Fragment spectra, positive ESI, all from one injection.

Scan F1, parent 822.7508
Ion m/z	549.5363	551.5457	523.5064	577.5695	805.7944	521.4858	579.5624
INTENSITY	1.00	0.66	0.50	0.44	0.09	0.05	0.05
Ion formula C51H100NO6+; adduct and structure open. This scan alone may not settle the call. RT 4110 s.

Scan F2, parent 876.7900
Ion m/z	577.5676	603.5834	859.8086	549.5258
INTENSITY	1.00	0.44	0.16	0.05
Tentative composition C55H104NO6+. The selected precursor is its M+2 isotope peak. RT 4112 s.

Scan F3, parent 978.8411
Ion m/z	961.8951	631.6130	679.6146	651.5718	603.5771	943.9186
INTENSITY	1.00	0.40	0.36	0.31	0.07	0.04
Tentative composition C63H112NO6+. This scan alone may not settle the call. RT 4113 s.

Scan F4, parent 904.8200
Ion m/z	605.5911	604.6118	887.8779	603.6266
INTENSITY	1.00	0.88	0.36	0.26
Ion formula C57H108NO6+; adduct and structure open. The selected precursor is its M+2 isotope peak. RT 4117 s.

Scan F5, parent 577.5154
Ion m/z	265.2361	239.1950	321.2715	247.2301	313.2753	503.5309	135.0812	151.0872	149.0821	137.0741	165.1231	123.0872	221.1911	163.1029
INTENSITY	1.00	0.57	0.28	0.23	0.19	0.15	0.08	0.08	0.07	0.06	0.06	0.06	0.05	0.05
Ion formula C37H69O4+; adduct and structure open. This scan alone may not settle the call. Some main peaks are unassigned, so the spectrum may be mixed. RT 4120 s.

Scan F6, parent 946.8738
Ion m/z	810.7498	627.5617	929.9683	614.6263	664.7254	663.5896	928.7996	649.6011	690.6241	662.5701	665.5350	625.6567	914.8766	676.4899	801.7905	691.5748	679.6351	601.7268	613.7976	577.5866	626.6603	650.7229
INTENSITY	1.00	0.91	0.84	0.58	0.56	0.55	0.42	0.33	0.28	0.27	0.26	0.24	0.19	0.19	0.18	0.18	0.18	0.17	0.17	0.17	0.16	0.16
Tentative composition C60H116NO6+. RT 4133 s.

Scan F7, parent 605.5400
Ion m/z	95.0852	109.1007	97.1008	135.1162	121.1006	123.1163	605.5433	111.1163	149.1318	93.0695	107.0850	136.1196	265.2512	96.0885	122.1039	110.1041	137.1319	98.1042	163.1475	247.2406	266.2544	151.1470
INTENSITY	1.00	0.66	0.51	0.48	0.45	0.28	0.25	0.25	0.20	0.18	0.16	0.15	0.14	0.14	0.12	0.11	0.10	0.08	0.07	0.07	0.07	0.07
By mass alone: 163.1475 C12H19+, 151.1470 C11H19+, 149.1318 C11H17+, 137.1319 C10H17+, 135.1162 C10H15+, 123.1163 C9H15+, 121.1006 C9H13+, 111.1163 C8H15+, 109.1007 C8H13+, 107.0850 C8H11+, 97.1008 C7H13+, 95.0852 C7H11+, 93.0695 C7H9+. RT 4139 s.

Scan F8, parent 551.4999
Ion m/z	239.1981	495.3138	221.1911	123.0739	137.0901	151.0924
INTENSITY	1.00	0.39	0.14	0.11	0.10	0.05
Ion formula C35H67O4+; adduct and structure open. This scan alone may not settle the call. RT 4141 s.

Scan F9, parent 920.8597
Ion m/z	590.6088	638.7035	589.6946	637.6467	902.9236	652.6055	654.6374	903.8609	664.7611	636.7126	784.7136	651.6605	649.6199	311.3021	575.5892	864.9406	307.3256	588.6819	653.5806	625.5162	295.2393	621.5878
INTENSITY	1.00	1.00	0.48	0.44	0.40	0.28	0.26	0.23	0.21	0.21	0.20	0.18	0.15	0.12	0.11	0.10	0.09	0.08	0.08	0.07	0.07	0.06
Tentative composition C58H114NO6+. RT 4150 s.

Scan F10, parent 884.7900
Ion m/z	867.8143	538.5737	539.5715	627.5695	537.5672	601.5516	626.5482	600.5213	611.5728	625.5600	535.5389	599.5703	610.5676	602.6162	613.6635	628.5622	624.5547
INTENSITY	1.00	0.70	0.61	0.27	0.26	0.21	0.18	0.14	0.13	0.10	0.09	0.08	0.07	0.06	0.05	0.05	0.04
Tentative composition C57H104NO5+. The selected precursor is its M+2 isotope peak. RT 4151 s.

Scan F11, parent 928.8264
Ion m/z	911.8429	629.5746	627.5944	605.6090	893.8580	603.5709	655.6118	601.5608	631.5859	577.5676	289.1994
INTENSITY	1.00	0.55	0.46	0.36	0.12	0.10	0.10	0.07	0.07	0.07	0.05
Tentative composition C59H110NO6+. This scan alone may not settle the call. RT 4157 s.

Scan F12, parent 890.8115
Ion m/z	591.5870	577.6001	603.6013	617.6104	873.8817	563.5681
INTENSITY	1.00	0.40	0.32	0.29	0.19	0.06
Tentative composition C56H108NO6+. RT 4159 s.

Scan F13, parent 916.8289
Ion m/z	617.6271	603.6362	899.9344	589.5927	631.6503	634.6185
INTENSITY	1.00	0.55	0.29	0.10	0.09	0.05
Ion formula C58H110NO6+; adduct and structure open. This scan alone may not settle the call. RT 4160 s.

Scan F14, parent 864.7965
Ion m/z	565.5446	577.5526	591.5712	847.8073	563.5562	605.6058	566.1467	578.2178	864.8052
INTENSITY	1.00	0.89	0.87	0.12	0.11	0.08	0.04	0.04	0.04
Tentative composition C54H106NO6+. RT 4162 s.
Peak assignments: 577.5526 = C38H73O3+; 591.5712 = C39H75O3+; 864.8052 = precursor

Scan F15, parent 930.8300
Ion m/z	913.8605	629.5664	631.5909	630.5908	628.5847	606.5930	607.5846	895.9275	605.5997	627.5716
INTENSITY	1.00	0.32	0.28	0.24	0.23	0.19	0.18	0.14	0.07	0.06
Tentative composition C59H110NO6+. The selected precursor is its M+2 isotope peak. RT 4168 s.

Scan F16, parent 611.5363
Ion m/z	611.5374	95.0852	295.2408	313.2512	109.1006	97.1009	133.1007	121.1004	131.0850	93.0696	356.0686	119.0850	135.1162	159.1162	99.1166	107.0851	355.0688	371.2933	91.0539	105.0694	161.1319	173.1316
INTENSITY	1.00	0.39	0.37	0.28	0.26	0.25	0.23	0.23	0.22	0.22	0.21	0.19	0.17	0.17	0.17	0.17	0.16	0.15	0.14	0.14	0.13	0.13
Tentative composition C41H71O3+. RT 4169 s.
Peak assignments: 91.0539 = C7H7+; 93.0696 = C7H9+; 95.0852 = C7H11+; 97.1009 = C7H13+; 99.1166 = C7H15+; 105.0694 = C8H9+; 107.0851 = C8H11+; 109.1006 = C8H13+; 119.0850 = C9H11+; 121.1004 = C9H13+; 131.0850 = C10H11+; 133.1007 = C10H13+; 135.1162 = C10H15+; 159.1162 = C12H15+; 161.1319 = C12H17+; 173.1316 = C13H17+; 295.2408 = C22H31+; 313.2512 = C22H33O+; 371.2933 = C25H39O2+; 611.5374 = precursor

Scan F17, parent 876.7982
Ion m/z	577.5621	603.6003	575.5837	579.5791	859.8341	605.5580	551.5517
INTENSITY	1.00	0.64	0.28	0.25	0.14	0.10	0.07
Ion formula C55H106NO6+; adduct and structure open. This scan alone may not settle the call. RT 4172 s.

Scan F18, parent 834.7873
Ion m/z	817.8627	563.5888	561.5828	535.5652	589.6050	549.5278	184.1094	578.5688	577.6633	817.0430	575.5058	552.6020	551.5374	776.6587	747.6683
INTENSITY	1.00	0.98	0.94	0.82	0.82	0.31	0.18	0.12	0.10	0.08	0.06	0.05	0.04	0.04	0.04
Tentative composition C53H104NO5+. This scan alone may not settle the call. RT 4175 s.

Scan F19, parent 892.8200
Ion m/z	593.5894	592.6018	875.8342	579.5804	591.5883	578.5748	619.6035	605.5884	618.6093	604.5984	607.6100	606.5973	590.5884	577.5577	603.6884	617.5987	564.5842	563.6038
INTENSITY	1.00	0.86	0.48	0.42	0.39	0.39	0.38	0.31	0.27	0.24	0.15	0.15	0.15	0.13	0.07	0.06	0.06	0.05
Tentative composition C56H108NO6+. The selected precursor is its M+2 isotope peak. RT 4176 s.

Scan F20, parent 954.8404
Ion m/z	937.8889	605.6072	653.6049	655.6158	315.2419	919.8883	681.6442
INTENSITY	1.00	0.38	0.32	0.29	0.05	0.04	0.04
Ion formula C61H112NO6+; adduct and structure open. This scan alone may not settle the call. Some main peaks are unassigned, so the spectrum may be mixed. RT 4179 s.

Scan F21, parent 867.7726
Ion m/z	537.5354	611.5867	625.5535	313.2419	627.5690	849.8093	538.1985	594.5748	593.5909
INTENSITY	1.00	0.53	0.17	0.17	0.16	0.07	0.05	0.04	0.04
Tentative composition C57H103O5+. This scan alone may not settle the call. RT 4179 s.
Peak assignments: 537.5354 = C39H69+; 625.5535 = C42H73O3+; 627.5690 = C42H75O3+

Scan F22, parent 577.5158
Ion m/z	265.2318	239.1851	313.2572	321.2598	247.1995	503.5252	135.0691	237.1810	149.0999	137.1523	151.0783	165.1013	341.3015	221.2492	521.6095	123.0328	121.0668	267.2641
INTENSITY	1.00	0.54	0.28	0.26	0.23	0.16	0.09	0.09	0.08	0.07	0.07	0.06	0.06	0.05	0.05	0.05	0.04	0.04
Tentative composition C37H69O4+. This scan alone may not settle the call. Some main peaks are unassigned, so the spectrum may be mixed. RT 4182 s.

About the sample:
Organism: Homo sapiens
Acquired on: LTQ Orbitrap Velos
Preparation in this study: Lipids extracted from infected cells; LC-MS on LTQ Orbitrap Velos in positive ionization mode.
Strain: 2B4
Time: 72 h post-infection
Material: cells
Dose: MOI 5
Treatment: icSARS-CoV infection
Method: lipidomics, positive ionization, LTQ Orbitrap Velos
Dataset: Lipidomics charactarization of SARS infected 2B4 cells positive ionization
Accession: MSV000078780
